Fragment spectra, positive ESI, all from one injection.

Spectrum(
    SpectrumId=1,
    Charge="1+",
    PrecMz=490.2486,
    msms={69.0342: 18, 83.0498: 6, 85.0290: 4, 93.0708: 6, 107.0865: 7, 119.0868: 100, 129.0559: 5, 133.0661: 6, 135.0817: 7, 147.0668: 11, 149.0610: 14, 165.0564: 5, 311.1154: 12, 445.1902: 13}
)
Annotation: Tentative formulas, best first: C23H40NO8S+ (score 0.21, explains 100%). Precursor loses C2H7N to 445.1902. By mass alone: 107.0865 C8H11+, 93.0708 C7H9+. tR 5.9 min.

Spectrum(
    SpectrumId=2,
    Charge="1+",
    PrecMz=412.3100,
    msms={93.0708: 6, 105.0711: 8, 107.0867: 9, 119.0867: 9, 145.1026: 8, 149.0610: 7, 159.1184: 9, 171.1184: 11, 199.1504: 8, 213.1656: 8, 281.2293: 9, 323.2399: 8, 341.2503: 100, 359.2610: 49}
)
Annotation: Tentatively Norcholic acid, CC(CC(=O)O)C1CCC2C3C(O)CC4CC(O)CCC4(C)C3CC(O)C12C or a related isomer (C23H38O5, [M+NH4]+). Likely class: Steroids and steroid derivatives. A better scan would help confirm this. (p = 0.69). tR 5.9 min.
Structure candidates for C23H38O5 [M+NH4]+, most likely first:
  Norcholic acid, CC(CC(=O)O)C1CCC2C3C(O)CC4CC(O)CCC4(C)C3CC(O)C12C: 0.11
  CC(CCC(=O)O)C1CCC2C1C(O)CC1C2C(O)CC2CC(O)CCC21C: 0.05
  Noravicholic acid, CC(CC(=O)O)C1C(O)CC2C3C(O)CC4CC(O)CCC4(C)C3CCC21C: 0.03
  CC(CCC(=O)O)C1CCC2C3C(O)CC4CC(O)CCC4C3CC(O)C12C: 0.03
  CC12CCC(O)CC1CC(O)C1C2CC(O)C2(C)C(CCCC(=O)O)CCC12: 0.03
  not listed: 0.75
Annotated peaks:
  93.0708 = C7H9+
  105.0711 = C8H9+
  107.0867 = C8H11+
  119.0867 = C9H11+
  145.1026 = C11H13+
  149.0610 = C9H9O2+
  159.1184 = C12H15+
  171.1184 = C13H15+
  199.1504 = C15H19+
  213.1656 = C16H21+
  281.2293 = C21H29+
  323.2399 = C23H31O+ (loss of H11NO4)
  341.2503 = C23H33O2+ (loss of H9NO3)
  359.2610 = C23H35O3+ (loss of 2 H2O + NH3)

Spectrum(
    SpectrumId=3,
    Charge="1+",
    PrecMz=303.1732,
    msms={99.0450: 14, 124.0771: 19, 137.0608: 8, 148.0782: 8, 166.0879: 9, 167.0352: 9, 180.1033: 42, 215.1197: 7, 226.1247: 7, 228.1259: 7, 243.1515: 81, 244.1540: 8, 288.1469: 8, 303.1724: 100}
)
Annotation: Tentatively CCC1=C(C)C(=O)NC1=Cc1[nH]c(C)c(CCC(=O)O)c1C or a related isomer (C17H22N2O3, [M+H]+). Likely class: Tetrapyrroles and derivatives. (p = 0.51). tR 5.8 min.
Structure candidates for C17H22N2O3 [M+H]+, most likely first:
  CCC1=C(C)C(=O)NC1=Cc1[nH]c(C)c(CCC(=O)O)c1C: 0.29
  CCC1=C(CC)C(=Cc2[nH]cc(CCC(=O)O)c2C)NC1=O: 0.05
  CCC1=C(C)C(=O)NC1=Cc1cc(C)c(CCCC(=O)O)[nH]1: 0.04
  not listed: 0.62
Annotated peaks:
  99.0450 = C5H7O2+
  124.0771 = C7H10NO+
  137.0608 = C8H9O2+
  166.0879 = C9H12NO2+
  180.1033 = C10H14NO2+
  215.1197 = C13H15N2O+ (loss of C4H8O2)
  226.1247 = C15H16NO+ (loss of C2H7NO2)
  243.1515 = C15H19N2O+ (loss of C2H4O2)
  303.1724 = C17H23N2O3+ (precursor)

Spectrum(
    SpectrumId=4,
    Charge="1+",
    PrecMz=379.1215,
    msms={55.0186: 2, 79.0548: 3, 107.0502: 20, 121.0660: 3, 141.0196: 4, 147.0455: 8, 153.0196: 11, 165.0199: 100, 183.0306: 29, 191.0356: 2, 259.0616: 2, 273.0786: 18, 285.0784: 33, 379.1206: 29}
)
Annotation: C22H19O6+; most likely C22H18O6 as [M+H]+. No structure assigned. A better scan would help confirm this. (p = 0.90). tR 5.9 min.
Structure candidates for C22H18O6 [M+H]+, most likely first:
  Phelligrin A, O=C1CC(c2ccc(O)cc2)Oc2cc(O)c(Cc3ccccc3O)c(O)c21: 0.14
  O=C1CC(c2ccc(O)cc2)Oc2c(Cc3ccc(O)cc3)c(O)cc(O)c21: 0.04
  O=C1CC(c2ccc(O)cc2)Oc2c(Cc3ccccc3O)c(O)cc(O)c21 (in silico): 0.04
  not listed: 0.78
Annotated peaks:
  107.0502 = C7H7O+
  141.0196 = C6H5O4+
  147.0455 = C9H7O2+
  153.0196 = C7H5O4+
  165.0199 = C8H5O4+
  183.0306 = C8H7O5+
  273.0786 = C15H13O5+
  285.0784 = C16H13O5+ (loss of C6H6O)
  379.1206 = C22H19O6+ (precursor)

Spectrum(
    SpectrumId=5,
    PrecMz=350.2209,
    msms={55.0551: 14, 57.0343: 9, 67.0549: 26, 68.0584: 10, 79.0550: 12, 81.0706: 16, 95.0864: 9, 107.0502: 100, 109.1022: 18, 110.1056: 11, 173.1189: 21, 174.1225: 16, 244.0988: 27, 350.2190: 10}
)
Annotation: By mass alone: 109.1022 C8H13+, 95.0864 C7H11+, 81.0706 C6H9+, 79.0550 C6H7+, 67.0549 C5H7+, 57.0343 C3H5O+, 55.0551 C4H7+. tR 5.7 min.

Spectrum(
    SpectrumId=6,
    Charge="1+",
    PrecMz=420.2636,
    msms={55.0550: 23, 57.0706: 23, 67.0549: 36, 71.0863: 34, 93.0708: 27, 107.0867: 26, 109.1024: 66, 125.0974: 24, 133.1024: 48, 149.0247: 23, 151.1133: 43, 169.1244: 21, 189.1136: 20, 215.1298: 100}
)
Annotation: C20H38NO8+; most likely C20H34O8 as [M+NH4]+. No structure assigned. A better scan would help confirm this. (p = 0.74). tR 5.8 min.
Structure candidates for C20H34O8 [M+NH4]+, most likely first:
  5S-HETE di-endoperoxide, CCCCCC(O)CCC1OOC(C=CC(O)CCCC(=O)O)C2CC1OO2: 0.11
  not listed: 0.89
Annotated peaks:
  55.0550 = C4H7+
  57.0706 = C4H9+
  67.0549 = C5H7+
  71.0863 = C5H11+
  93.0708 = C7H9+
  107.0867 = C8H11+
  109.1024 = C8H13+
  125.0974 = C8H13O+
  133.1024 = C10H13+
  149.0247 = C8H5O3+
  151.1133 = C10H15O+
  169.1244 = C10H17O2+
  189.1136 = C9H17O4+
  215.1298 = C11H19O4+

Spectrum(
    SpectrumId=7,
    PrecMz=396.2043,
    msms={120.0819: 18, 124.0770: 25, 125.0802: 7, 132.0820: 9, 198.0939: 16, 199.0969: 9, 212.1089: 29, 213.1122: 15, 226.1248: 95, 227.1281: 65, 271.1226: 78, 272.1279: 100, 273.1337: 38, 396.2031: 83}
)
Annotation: Not annotated. tR 5.7 min.

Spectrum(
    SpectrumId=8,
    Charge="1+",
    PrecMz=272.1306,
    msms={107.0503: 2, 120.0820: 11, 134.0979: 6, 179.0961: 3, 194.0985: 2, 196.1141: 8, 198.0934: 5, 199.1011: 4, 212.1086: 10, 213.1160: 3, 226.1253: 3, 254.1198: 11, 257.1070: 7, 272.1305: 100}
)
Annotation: C16H18NO3+; most likely C16H17NO3 as [M+H]+. No structure assigned. A better scan would help confirm this. (p = 0.80). tR 5.7 min.
Annotated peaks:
  107.0503 = C7H7O+
  120.0820 = C8H10N+
  134.0979 = C9H12N+
  194.0985 = C14H12N+ (loss of C2H6O3)
  196.1141 = C14H14N+ (loss of C2H4O3)
  198.0934 = C13H12NO+ (loss of C3H6O2)
  212.1086 = C14H14NO+ (loss of C2H4O2)
  226.1253 = C15H16NO+ (loss of CH2O2)
  254.1198 = C16H16NO2+ (loss of H2O)
  272.1305 = C16H18NO3+ (precursor)

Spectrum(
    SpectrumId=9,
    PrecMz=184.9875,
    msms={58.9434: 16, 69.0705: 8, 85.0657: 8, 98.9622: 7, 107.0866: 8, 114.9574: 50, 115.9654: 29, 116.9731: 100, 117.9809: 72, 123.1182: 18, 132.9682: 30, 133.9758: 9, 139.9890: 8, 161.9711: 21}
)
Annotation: Likely inorganic or metal-containing ion. (p = 0.80). tR 5.7 min.

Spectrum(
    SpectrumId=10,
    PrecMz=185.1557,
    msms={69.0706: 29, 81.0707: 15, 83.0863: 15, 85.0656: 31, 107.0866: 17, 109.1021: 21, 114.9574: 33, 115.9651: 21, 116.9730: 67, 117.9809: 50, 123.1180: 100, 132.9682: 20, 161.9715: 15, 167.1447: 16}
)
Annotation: C11H21O2+; most likely C11H20O2 as [M+H]+. No structure assigned. (p = 0.85). tR 5.8 min.
Annotated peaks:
  69.0706 = C5H9+
  81.0707 = C6H9+
  83.0863 = C6H11+
  85.0656 = C5H9O+
  107.0866 = C8H11+ (loss of C3H10O2)
  109.1021 = C8H13+ (loss of C3H8O2)
  123.1180 = C9H15+ (loss of C2H6O2)
  167.1447 = C11H19O+ (loss of H2O)

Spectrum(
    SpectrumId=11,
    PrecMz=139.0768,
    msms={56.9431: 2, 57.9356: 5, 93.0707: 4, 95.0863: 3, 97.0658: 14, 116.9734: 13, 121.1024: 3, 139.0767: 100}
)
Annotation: Ion formula C8H11O2+; adduct and structure open. A better scan would help confirm this. tR 5.6 min.

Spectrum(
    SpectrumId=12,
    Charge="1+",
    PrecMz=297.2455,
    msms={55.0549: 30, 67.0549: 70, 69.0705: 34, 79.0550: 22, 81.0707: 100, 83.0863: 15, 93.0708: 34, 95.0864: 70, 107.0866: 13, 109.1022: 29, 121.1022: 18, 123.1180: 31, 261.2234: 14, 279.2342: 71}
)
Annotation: Ion formula C18H33O3+; adduct and structure open. A better scan would help confirm this. (p = 0.96). tR 5.8 min.
Annotated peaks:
  55.0549 = C4H7+
  67.0549 = C5H7+
  69.0705 = C5H9+
  79.0550 = C6H7+
  81.0707 = C6H9+
  83.0863 = C6H11+
  93.0708 = C7H9+
  95.0864 = C7H11+
  107.0866 = C8H11+
  109.1022 = C8H13+
  121.1022 = C9H13+
  123.1180 = C9H15+
  261.2234 = C18H29O+ (loss of 2 H2O)
  279.2342 = C18H31O2+ (loss of H2O)

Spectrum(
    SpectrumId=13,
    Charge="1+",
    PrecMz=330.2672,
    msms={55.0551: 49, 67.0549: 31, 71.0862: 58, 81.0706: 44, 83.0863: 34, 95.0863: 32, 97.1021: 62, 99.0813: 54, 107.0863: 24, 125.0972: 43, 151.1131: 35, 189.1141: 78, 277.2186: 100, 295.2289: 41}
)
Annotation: C18H36NO4+; most likely C18H32O4 as [M+NH4]+. No structure assigned. A better scan would help confirm this. (p = 0.85). tR 5.6 min.
Annotated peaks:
  55.0551 = C4H7+
  67.0549 = C5H7+
  71.0862 = C5H11+
  81.0706 = C6H9+
  83.0863 = C6H11+
  95.0863 = C7H11+
  97.1021 = C7H13+
  99.0813 = C6H11O+
  107.0863 = C8H11+
  125.0972 = C8H13O+
  151.1131 = C10H15O+
  189.1141 = C9H17O4+
  277.2186 = C18H29O2+ (loss of 2 H2O + NH3)
  295.2289 = C18H31O3+ (loss of H2O + NH3)

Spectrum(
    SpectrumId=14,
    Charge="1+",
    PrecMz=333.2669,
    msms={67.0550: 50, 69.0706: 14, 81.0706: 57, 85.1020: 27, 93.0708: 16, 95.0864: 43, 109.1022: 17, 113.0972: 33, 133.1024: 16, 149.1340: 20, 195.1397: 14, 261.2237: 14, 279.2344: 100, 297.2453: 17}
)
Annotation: Best ion formula, uncertain: C18H37O5+. This ion alone may not settle the call. (p = 0.68). tR 5.8 min.
Annotated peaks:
  67.0550 = C5H7+
  69.0706 = C5H9+
  81.0706 = C6H9+
  85.1020 = C6H13+
  93.0708 = C7H9+
  95.0864 = C7H11+
  109.1022 = C8H13+
  113.0972 = C7H13O+
  133.1024 = C10H13+
  149.1340 = C11H17+
  261.2237 = C18H29O+ (loss of H8O4)
  279.2344 = C18H31O2+ (loss of 3 H2O)
  297.2453 = C18H33O3+ (loss of 2 H2O)

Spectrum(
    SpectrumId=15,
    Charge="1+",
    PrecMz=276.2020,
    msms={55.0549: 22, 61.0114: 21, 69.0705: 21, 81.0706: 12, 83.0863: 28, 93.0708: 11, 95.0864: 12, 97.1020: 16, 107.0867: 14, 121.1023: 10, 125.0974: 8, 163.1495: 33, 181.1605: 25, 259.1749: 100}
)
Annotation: Best ion formula, uncertain: C14H30NO2S+. A better scan would help confirm this. (p = 0.71). tR 5.8 min.
Structure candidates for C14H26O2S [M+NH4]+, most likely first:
  CCCCCCCCCC1CC(=O)OCCS1 (in silico): 0.10
  not listed: 0.90
Annotated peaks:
  55.0549 = C4H7+
  61.0114 = C2H5S+
  69.0705 = C5H9+
  81.0706 = C6H9+
  83.0863 = C6H11+
  93.0708 = C7H9+
  95.0864 = C7H11+
  97.1020 = C7H13+
  107.0867 = C8H11+
  121.1023 = C9H13+
  125.0974 = C8H13O+
  163.1495 = C12H19+
  181.1605 = C12H21O+ (loss of C2H9NOS)
  259.1749 = C14H27O2S+ (loss of NH3)

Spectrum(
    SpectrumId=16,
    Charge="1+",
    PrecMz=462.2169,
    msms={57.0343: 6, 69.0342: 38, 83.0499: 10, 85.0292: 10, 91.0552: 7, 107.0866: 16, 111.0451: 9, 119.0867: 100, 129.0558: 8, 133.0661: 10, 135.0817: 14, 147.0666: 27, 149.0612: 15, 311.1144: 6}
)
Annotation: Tentative formulas, best first: C21H36NO8S+ (score 0.45, explains 100%); C17H36NO13+ (score 0.09, explains 96%). By mass alone: 107.0866 C8H11+, 85.0292 C4H5O2+, 57.0343 C3H5O+. tR 5.8 min.

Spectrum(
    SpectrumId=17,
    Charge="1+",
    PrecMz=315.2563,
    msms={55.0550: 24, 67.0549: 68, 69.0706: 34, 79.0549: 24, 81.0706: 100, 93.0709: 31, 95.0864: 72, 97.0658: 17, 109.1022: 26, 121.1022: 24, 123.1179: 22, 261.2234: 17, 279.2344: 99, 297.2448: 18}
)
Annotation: [M+H]+ of C18H34O4, probably Dibutyl sebacate, CCCCOC(=O)CCCCCCCCC(=O)OCCCC. A better scan would help confirm this. (p = 0.73). tR 5.9 min.
Structure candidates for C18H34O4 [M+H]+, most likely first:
  Dibutyl sebacate, CCCCOC(=O)CCCCCCCCC(=O)OCCCC: 0.73
  not listed: 0.27
Annotated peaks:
  55.0550 = C4H7+
  67.0549 = C5H7+
  69.0706 = C5H9+
  79.0549 = C6H7+
  81.0706 = C6H9+
  93.0709 = C7H9+
  95.0864 = C7H11+
  97.0658 = C6H9O+
  109.1022 = C8H13+
  121.1022 = C9H13+
  123.1179 = C9H15+
  261.2234 = C18H29O+ (loss of 3 H2O)
  279.2344 = C18H31O2+ (loss of 2 H2O)
  297.2448 = C18H33O3+ (loss of H2O)

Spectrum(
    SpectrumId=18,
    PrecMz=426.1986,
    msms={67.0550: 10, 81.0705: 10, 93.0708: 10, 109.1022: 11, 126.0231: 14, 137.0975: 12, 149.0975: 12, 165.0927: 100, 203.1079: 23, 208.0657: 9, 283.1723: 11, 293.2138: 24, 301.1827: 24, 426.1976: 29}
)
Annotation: Best ion formula, uncertain: C19H33NNaO6S+. This ion alone may not settle the call. (p = 0.57). tR 5.7 min.
Annotated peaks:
  67.0550 = C5H7+
  81.0705 = C6H9+
  93.0708 = C7H9+
  109.1022 = C8H13+
  126.0231 = C2H8NO3S+
  137.0975 = C9H13O+
  149.0975 = C10H13O+
  165.0927 = C10H13O2+
  203.1079 = C13H15O2+
  208.0657 = C7H14NO4S+
  426.1976 = C19H33NNaO6S+ (precursor)

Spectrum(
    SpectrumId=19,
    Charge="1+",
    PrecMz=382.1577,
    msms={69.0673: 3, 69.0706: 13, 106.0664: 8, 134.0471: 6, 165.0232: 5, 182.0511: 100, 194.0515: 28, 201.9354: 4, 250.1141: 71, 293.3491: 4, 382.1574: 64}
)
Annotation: [M+H]+ of C16H23N5O4S, probably CSc1nc(NCC=C(C)C)c2ncn(C3OC(CO)C(O)C3O)c2n1. (p = 0.77). tR 5.6 min.
Structure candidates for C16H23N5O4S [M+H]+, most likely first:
  CSc1nc(NCC=C(C)C)c2ncn(C3OC(CO)C(O)C3O)c2n1: 0.77
  not listed: 0.23
Annotated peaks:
  69.0706 = C5H9+
  106.0664 = C7H8N+
  134.0471 = C5H4N5+
  182.0511 = C6H8N5S+
  250.1141 = C11H16N5S+
  382.1574 = C16H24N5O4S+ (precursor)

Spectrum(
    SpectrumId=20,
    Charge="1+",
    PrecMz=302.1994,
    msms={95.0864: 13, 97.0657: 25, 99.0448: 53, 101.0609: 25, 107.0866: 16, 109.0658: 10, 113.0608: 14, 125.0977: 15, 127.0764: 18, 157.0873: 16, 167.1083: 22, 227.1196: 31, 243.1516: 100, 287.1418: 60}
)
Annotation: By mass alone: 107.0866 C8H11+, 95.0864 C7H11+. tR 5.8 min.

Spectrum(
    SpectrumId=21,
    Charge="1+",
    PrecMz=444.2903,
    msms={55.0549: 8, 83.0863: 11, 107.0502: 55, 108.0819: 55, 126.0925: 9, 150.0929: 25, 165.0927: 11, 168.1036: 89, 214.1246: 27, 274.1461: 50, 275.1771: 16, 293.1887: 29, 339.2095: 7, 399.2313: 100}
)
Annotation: Tentative formulas, best first: C30H38NO2+ (score 0.48, explains 90%). Precursor loses C2H7N to 399.2313. By mass alone: 108.0819 C7H10N+, 83.0863 C6H11+, 55.0549 C4H7+. tR 5.8 min.

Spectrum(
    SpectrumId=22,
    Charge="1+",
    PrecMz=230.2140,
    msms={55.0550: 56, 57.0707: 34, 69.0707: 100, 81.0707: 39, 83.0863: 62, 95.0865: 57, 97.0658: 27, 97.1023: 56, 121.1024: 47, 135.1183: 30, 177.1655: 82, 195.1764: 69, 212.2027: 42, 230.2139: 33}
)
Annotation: Ion formula C13H28NO2+; adduct and structure open. Likely class: Fatty Acyls. A better scan would help confirm this. (p = 0.96). tR 5.7 min.
Annotated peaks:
  55.0550 = C4H7+
  57.0707 = C4H9+
  69.0707 = C5H9+
  81.0707 = C6H9+
  83.0863 = C6H11+
  95.0865 = C7H11+
  97.0658 = C6H9O+
  97.1023 = C7H13+
  121.1024 = C9H13+
  135.1183 = C10H15+ (loss of C3H13NO2)
  177.1655 = C13H21+ (loss of 2 H2O + NH3)
  195.1764 = C13H23O+ (loss of H2O + NH3)
  212.2027 = C13H26NO+ (loss of H2O)
  230.2139 = C13H28NO2+ (precursor)

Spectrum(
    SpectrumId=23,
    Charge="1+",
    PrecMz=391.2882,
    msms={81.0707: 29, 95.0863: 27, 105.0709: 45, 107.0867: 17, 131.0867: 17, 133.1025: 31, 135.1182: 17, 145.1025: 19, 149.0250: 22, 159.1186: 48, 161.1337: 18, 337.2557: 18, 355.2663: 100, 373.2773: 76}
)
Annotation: [M+H-H2O]+ of C24H40O5; probably cholic acid, CC(CCC(=O)O)C1CCC2C3C(O)CC4CC(O)CCC4(C)C3CC(O)C12C or a near isomer. Likely class: Steroids and steroid derivatives. A better scan would help confirm this. (p = 0.76). tR 5.9 min.
Structure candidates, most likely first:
  cholic acid, CC(CCC(=O)O)C1CCC2C3C(O)CC4CC(O)CCC4(C)C3CC(O)C12C as [M+H-H2O]+: 0.42
  3beta-Hydroxy-11-oxo-5beta-cholan-24-oic Acid, CC(CCC(=O)O)C1CCC2C3CCC4CC(O)CCC4(C)C3C(=O)CC12C as [M+H]+: 0.05
  3alpha,12beta-Dihydroxy-5beta-chol-9(11)-en-24-oic Acid, CC(CCC(=O)O)C1CCC2C3CCC4CC(O)CCC4(C)C3=CC(O)C12C as [M+H]+: 0.04
  not listed: 0.49
Annotated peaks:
  81.0707 = C6H9+
  95.0863 = C7H11+
  105.0709 = C8H9+
  107.0867 = C8H11+
  131.0867 = C10H11+
  133.1025 = C10H13+
  135.1182 = C10H15+
  145.1025 = C11H13+
  149.0250 = C8H5O3+
  159.1186 = C12H15+
  161.1337 = C12H17+
  337.2557 = C24H33O+ (loss of 3 H2O)
  355.2663 = C24H35O2+ (loss of 2 H2O)
  373.2773 = C24H37O3+ (loss of H2O)

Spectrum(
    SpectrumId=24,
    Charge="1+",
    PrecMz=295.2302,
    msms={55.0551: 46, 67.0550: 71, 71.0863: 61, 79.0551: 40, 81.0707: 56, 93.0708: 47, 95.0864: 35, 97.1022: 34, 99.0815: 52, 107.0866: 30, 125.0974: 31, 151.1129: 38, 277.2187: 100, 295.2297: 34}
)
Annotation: Ion formula C18H31O3+; adduct and structure open. A better scan would help confirm this. (p = 0.98). tR 5.7 min.
Annotated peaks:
  55.0551 = C4H7+
  67.0550 = C5H7+
  71.0863 = C5H11+
  79.0551 = C6H7+
  81.0707 = C6H9+
  93.0708 = C7H9+
  95.0864 = C7H11+
  97.1022 = C7H13+
  99.0815 = C6H11O+
  107.0866 = C8H11+
  125.0974 = C8H13O+
  151.1129 = C10H15O+
  277.2187 = C18H29O2+ (loss of H2O)
  295.2297 = C18H31O3+ (precursor)

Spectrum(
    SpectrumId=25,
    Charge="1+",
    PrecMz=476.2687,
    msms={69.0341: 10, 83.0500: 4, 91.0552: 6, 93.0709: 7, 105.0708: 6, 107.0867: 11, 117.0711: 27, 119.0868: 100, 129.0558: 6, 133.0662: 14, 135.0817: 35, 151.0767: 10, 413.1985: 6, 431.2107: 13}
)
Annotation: C23H42NO7S+; most likely C23H38O7S as [M+NH4]+. No structure assigned. Likely class: Steroids and steroid derivatives. A better scan would help confirm this. (p = 0.83). tR 5.8 min.
Structure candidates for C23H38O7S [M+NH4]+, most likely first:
  CC(CC(=O)O)C1CCC2C3C(O)CC4CC(OS(=O)(=O)O)CCC4(C)C3CCC12C (in silico): 0.05
  CC(CC(=O)O)C1CCC2C3C(OS(=O)(=O)O)CC4CC(O)CCC4(C)C3CCC12C (in silico): 0.05
  Deoxycholic acid 3-sulfate, CC(CCC(=O)O)C1CCC2C3CCC4CC(OS(=O)(=O)O)CCC4(C)C3CC(O)C12: 0.03
  not listed: 0.87
Annotated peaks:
  69.0341 = C4H5O+
  83.0500 = C5H7O+
  91.0552 = C7H7+
  93.0709 = C7H9+
  105.0708 = C8H9+
  107.0867 = C8H11+
  117.0711 = C9H9+
  119.0868 = C9H11+
  129.0558 = C6H9O3+
  133.0662 = C9H9O+
  135.0817 = C9H11O+
  151.0767 = C9H11O2+
  413.1985 = C21H33O6S+ (loss of C2H9NO)
  431.2107 = C21H35O7S+ (loss of C2H7N)

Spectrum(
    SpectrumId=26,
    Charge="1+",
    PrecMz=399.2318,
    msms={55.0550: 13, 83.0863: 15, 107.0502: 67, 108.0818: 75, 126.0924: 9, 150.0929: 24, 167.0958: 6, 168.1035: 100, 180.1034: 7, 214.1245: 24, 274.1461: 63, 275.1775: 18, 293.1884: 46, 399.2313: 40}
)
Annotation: C23H31N2O4+; most likely C23H30N2O4 as [M+H]+. No structure assigned. A better scan would help confirm this. (p = 0.75). tR 5.8 min.
Annotated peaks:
  55.0550 = C4H7+
  83.0863 = C6H11+
  107.0502 = C7H7O+
  108.0818 = C7H10N+
  126.0924 = C7H12NO+
  150.0929 = C9H12NO+
  168.1035 = C9H14NO2+
  180.1034 = C10H14NO2+
  214.1245 = C14H16NO+
  274.1461 = C16H20NO3+
  399.2313 = C23H31N2O4+ (precursor)

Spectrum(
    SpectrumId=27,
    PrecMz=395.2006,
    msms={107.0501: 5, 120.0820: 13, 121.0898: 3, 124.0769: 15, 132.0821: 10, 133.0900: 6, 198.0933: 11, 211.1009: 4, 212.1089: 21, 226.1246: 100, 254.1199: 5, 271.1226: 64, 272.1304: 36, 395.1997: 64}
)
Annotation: C23H27N2O4+; most likely C23H26N2O4 as [M+H]+. No structure assigned. A better scan would help confirm this. (p = 0.73). tR 5.7 min.
Annotated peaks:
  107.0501 = C7H7O+
  120.0820 = C8H10N+
  124.0769 = C7H10NO+
  132.0821 = C9H10N+
  198.0933 = C13H12NO+
  212.1089 = C14H14NO+
  226.1246 = C15H16NO+
  254.1199 = C16H16NO2+
  272.1304 = C16H18NO3+
  395.1997 = C23H27N2O4+ (precursor)

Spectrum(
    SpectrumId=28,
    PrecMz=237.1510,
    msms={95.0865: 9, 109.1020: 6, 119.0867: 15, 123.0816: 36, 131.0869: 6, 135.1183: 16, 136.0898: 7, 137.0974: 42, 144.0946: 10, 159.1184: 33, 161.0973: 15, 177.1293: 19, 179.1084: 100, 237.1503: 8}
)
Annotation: C14H21O3+; most likely C14H20O3 as [M+H]+. No structure assigned. A better scan would help confirm this. (p = 0.73). tR 5.8 min.
Structure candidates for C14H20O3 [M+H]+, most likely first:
  CC(=O)C=C(C)C12OOC(C=C1C)CC2(C)C: 0.43
  CC(=O)C=C(C)C12OC1(C)C1OC1CC2(C)C: 0.11
  4-[5-(4-oxopentan-2-yl)furan-2-yl]pentan-2-one, CC(=O)CC(C)c1ccc(C(C)CC(C)=O)o1: 0.09
  not listed: 0.37
Annotated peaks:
  95.0865 = C7H11+
  109.1020 = C8H13+
  119.0867 = C9H11+
  123.0816 = C8H11O+
  131.0869 = C10H11+
  135.1183 = C10H15+
  137.0974 = C9H13O+
  159.1184 = C12H15+ (loss of C2H6O3)
  161.0973 = C11H13O+ (loss of C3H8O2)
  177.1293 = C12H17O+ (loss of C2H4O2)
  179.1084 = C11H15O2+ (loss of C3H6O)
  237.1503 = C14H21O3+ (precursor)

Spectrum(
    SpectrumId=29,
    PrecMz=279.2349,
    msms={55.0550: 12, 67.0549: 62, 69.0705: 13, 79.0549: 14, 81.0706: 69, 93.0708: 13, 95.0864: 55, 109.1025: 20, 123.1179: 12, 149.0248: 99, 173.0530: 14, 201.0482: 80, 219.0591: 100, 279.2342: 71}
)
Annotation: Ion formula C18H31O2+; adduct and structure open. A better scan would help confirm this. tR 5.9 min.

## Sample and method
Species: Mus musculus
Instrument: Q Exactive
Study: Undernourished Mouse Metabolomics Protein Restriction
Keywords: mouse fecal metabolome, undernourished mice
